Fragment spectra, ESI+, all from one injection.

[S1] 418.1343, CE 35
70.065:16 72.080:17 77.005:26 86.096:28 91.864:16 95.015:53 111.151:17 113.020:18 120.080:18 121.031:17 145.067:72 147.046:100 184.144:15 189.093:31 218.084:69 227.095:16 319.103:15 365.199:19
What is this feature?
Unassigned. Retention time: 2.6 min.

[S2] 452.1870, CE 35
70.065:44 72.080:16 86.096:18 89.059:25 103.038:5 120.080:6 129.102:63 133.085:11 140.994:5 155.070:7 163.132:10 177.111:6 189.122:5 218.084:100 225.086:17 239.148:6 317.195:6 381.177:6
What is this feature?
No annotation. Retention time: 2.6 min.

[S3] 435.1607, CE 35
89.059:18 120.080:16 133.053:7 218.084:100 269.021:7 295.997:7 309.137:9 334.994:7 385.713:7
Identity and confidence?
Possibly a dimer of the ion at 218.084. Retention time: 2.6 min.

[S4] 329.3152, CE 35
268.262:100[C17H34NO+ loss of C2H7NO] 329.315:13[precursor]
Best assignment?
Likely N,N-dimethyl-3-(tetradecanoylamino)propan-1-amine oxide, CCCCCCCCCCCCCC(=O)NCCC[N+](C)(C)[O-] or a close isomer (C19H40N2O2, [M+H]+). Class: Fatty Acyls. Estimated probability 0.78. Retention time: 2.6 min.
Candidates for C19H40N2O2 [M+H]+, with the chance of each: 78% N,N-dimethyl-3-(tetradecanoylamino)propan-1-amine oxide, CCCCCCCCCCCCCC(=O)NCCC[N+](C)(C)[O-]; 22% none of these

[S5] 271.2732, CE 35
57.069:10[C4H9+] 58.065:4 71.085:4 72.080:6[C4H10N+ loss of C12H25NO] 85.101:4 95.085:4 109.101:3 212.200:3 240.231:100[C15H30NO+ loss of CH5N] 254.247:15[C16H32NO+ loss of NH3] 271.273:24[precursor]
What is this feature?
[M+H]+ of C16H34N2O; a weak lead is N-[3-(methylamino)propyl]dodecanamide, CCCCCCCCCCCC(=O)NCCCNC or something close to it. Estimated probability 0.65. Retention time: 2.7 min.
Candidates for C16H34N2O [M+H]+, with the chance of each: 65% N-[3-(methylamino)propyl]dodecanamide, CCCCCCCCCCCC(=O)NCCCNC; 35% none of these

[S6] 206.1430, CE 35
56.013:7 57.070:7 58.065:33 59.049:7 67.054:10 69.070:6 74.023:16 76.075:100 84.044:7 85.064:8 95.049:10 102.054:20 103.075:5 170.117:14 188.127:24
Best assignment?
Unknown. The spectrum may be mixed. Retention time: 2.8 min.

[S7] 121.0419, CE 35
66.033:29[C4H4N+ loss of C2HNO] 93.044:100[C5H5N2+ loss of CO] 121.039:94[precursor]
Best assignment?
Ion C6H5N2O+, likely [M+H]+ of C6H4N2O; structure open. Estimated probability 0.76. Retention time: 2.8 min.

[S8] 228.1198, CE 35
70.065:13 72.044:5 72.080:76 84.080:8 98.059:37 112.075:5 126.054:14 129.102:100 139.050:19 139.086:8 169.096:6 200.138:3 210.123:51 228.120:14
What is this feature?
Ion formula C9H19NNaO4+; adduct and structure open. This ion alone may not settle the call. Some main peaks are unassigned, so the spectrum may be mixed. The spectrum may be mixed. Retention time: 2.9 min.

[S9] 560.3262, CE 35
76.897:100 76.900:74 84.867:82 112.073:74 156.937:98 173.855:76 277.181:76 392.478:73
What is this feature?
Ion formula C24H50NO13+; adduct and structure open. This scan alone may not settle the call. Some main peaks are unassigned, so the spectrum may be mixed. Retention time: 2.9 min.

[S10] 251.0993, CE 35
63.083:37 70.065:92[C4H8N+ loss of C6H8NNaO4] 97.857:42 98.984:100 226.773:39
Best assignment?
Ion formula probably C10H16N2NaO4+. This ion alone may not settle the call. Estimated probability 0.66. The spectrum may be mixed. Retention time: 3.0 min.

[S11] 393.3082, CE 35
88.121:5 98.071:6 126.052:19[C4H9NNaO2+] 166.913:5 175.005:5 220.823:5 268.263:17[C17H34NO+ loss of C4H8NNaO2] 279.309:5 290.244:21[C17H33NNaO+ loss of C4H9NO2] 291.229:5[C19H31O2+ loss of C2H11N2NaO] 335.302:39[C19H40N2NaO+ loss of C2H2O2] 335.704:5 393.308:100[precursor]
Best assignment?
Likely Myristamidopropyl betaine, CCCCCCCCCCCCCC(=O)NCCC[N+](C)(C)CC(=O)[O-] or a close isomer (C21H42N2O3, [M+Na]+). Class: Carboxylic acids and derivatives. Estimated probability 0.71. Retention time: 3.1 min.
Candidates for C21H42N2O3 [M+Na]+, with the chance of each: 71% Myristamidopropyl betaine, CCCCCCCCCCCCCC(=O)NCCC[N+](C)(C)CC(=O)[O-]; 29% none of these

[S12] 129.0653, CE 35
52.008:4 58.065:47[C3H8N+ loss of C2HNO2] 81.958:4 86.060:74[C4H8NO+ loss of HNCO] 87.911:4 114.040:4 124.074:4 129.065:100[precursor]
What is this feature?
[M+H]+ of C5H8N2O2; best candidate, uncertain: 5,6-dihydro thymine, CC1CNC(=O)NC1=O. Estimated probability 0.61. Retention time: 3.3 min.
Candidates for C5H8N2O2 [M+H]+, with the chance of each: 61% 5,6-dihydro thymine, CC1CNC(=O)NC1=O; 39% none of these

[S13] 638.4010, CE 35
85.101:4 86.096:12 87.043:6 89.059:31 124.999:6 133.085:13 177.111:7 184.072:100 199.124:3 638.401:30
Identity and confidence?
Formula candidates: C31H61NO10P+, score 0.57. Under C31H61NO10P+: peaks explained: 184.072 C5H15NO4P+, 177.111 C8H17O4+, 133.085 C6H13O3+, 124.999 C2H6O4P+, 89.059 C4H9O2+, 87.043 C4H7O2+, 86.096 C5H12N+. The spectrum may be mixed. Retention time: 3.3 min.

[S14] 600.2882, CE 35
80.978:7[C4HS+] 87.043:14[C4H7O2+] 89.059:85[C4H9O2+] 133.085:48[C6H13O3+] 142.890:7 177.111:10[C8H17O4+] 210.785:7 221.137:12[C10H21O5+] 349.313:8 411.939:7 415.251:12[C18H39O10+ loss of C4H11NO5S] 503.305:100[C22H47O12+ loss of H3NO3S] 520.331:62
Annotation?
[M+NH4]+ of C22H46O15S; best candidate, uncertain: O=S(=O)(O)OCCOCCOCCOCCOCCOCCOCCOCCOCCOCCOCCO. Estimated probability 0.65. Retention time: 3.5 min.
Candidates for C22H46O15S [M+NH4]+, with the chance of each: 65% O=S(=O)(O)OCCOCCOCCOCCOCCOCCOCCOCCOCCOCCOCCO; 35% none of these

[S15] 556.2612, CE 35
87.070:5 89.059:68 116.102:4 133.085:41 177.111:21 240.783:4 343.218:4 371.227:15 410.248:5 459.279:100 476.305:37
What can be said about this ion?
Ion formula C20H46NO14S+; adduct and structure open. Retention time: 3.5 min.

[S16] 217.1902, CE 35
71.085:16[C5H11+ loss of C6H14N2O2] 81.033:5[C5H5O+ loss of C6H20N2O] 99.080:10[C6H11O+ loss of C5H14N2O] 156.138:100[C9H18NO+ loss of C2H7NO]
Best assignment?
Ion C11H25N2O2+, likely [M+H]+ of C11H24N2O2; structure open. Estimated probability 0.82. Retention time: 3.6 min.

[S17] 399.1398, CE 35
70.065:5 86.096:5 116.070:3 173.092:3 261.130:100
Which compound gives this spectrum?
Not annotated. Retention time: 3.7 min.

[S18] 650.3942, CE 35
84.886:22 87.043:43[C4H7O2+] 89.059:100[C4H9O2+] 94.099:23 133.085:56[C6H13O3+] 152.990:23 230.804:25 258.318:24 263.182:28 342.363:27 625.980:28
Annotation?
Ion formula probably C28H60NO15+. This scan alone may not settle the call. Estimated probability 0.70. Retention time: 3.8 min.

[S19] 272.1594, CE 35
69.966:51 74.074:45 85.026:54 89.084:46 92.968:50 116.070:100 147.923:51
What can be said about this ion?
Ion formula probably C12H22N3O4+. This scan alone may not settle the call. Retention time: 3.8 min.

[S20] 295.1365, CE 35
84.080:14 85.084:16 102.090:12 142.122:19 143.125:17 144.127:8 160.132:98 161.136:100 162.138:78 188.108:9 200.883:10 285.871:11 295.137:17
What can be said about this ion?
Unassigned. The spectrum may be mixed. Retention time: 3.8 min.

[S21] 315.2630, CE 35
65.941:3 95.085:4[C7H11+] 155.143:5[C10H19O+ loss of C7H16N2O2] 212.200:100[C13H26NO+ loss of C4H9NO2]
Identity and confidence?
[M+H]+ of C17H34N2O3; best candidate, uncertain: 2-[3-(decanoylamino)propyl-dimethylazaniumyl]acetate, CCCCCCCCCC(=O)NCCC[N+](C)(C)CC(=O)[O-]. Estimated probability 0.65. Retention time: 3.8 min.
Candidates for C17H34N2O3 [M+H]+, with the chance of each: 65% 2-[3-(decanoylamino)propyl-dimethylazaniumyl]acetate, CCCCCCCCCC(=O)NCCC[N+](C)(C)CC(=O)[O-]; 35% none of these

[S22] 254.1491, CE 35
70.065:100[C4H8N+ loss of C8H12N2O3] 98.060:11[C5H8NO+ loss of C7H12N2O2] 110.983:8 112.075:97[C6H10NO+ loss of C6H10N2O2] 124.996:9 134.877:11 140.070:37[C7H10NO2+ loss of C5H10N2O] 163.145:10
Which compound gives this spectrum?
Ion C12H20N3O3+, likely [M+H]+ of C12H19N3O3; structure open. Class: Carboxylic acids and derivatives. Estimated probability 0.80. Retention time: 3.9 min.
Candidates for C12H19N3O3 [M+H]+, with the chance of each: 35% CC(=O)N1CCCC1C(=O)N1CCCC1C(N)=O; 65% none of these

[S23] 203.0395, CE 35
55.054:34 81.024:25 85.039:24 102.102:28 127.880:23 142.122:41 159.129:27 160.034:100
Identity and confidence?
Precursor loses HNCO to 160.034. The spectrum may be mixed. Retention time: 4.1 min.

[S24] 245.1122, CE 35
68.049:5[C4H6N+ loss of C6H11NO5] 73.084:4 76.086:4 86.060:11[C4H8NO+ loss of C6H9NO4] 111.055:32[C5H7N2O+ loss of C5H10O4] 114.054:9[C5H8NO2+ loss of C5H9NO3] 132.065:8[C5H10NO3+ loss of C5H7NO2] 153.942:4 197.091:100[C9H13N2O3+ loss of CH4O2] 200.091:22[C9H14NO4+ loss of CH3NO] 203.906:4 211.854:4 213.080:5 215.102:39[C9H15N2O4+ loss of CH2O] 245.112:32[precursor]
Which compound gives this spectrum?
Ion formula probably C10H17N2O5+. Estimated probability 0.78. Retention time: 4.1 min.

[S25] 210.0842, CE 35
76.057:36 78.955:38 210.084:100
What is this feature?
Ion formula probably C7H13N3NaO3+. This ion alone may not settle the call. Retention time: 4.1 min.

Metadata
Species: Homo sapiens
Instrument: Obitrap ID-X Tribrid
Decomposition stage: Fresh
Time: 2-10 days (fresh, pre-placement)
Clinical group: deceased body donor
Method: HILIC, positive ESI, metabolomics
Material: tibial bone
Data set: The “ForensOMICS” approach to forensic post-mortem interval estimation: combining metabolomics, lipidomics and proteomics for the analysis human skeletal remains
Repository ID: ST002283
